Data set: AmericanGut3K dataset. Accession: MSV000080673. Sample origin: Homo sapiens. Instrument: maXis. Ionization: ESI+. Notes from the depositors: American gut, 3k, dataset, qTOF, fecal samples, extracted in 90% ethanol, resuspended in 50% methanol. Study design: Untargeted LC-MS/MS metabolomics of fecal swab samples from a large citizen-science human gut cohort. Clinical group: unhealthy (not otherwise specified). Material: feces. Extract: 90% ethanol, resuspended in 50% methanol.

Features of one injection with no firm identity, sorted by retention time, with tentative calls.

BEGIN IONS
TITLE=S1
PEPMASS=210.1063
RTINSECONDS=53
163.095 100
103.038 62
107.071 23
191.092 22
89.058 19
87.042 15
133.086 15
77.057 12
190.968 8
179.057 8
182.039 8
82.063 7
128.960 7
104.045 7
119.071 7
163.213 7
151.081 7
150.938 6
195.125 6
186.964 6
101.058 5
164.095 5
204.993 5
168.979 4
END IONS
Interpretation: By mass alone: 103.038 C4H7O3+.

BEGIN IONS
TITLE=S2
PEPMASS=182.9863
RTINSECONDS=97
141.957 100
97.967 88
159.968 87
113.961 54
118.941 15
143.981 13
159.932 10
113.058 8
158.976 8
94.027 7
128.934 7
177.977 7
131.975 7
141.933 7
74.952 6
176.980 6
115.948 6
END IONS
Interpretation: Reads as inorganic or metal-containing ion.

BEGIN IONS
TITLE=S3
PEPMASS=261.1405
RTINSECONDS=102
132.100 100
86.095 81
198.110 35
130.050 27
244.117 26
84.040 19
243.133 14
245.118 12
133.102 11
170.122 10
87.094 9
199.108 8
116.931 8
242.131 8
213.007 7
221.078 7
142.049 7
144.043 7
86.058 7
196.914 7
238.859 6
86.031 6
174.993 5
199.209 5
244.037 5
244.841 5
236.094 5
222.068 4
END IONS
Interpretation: By mass alone: 86.095 C5H12N+. Often a marker: 86.095 (leucine or isoleucine immonium); isomers are possible.
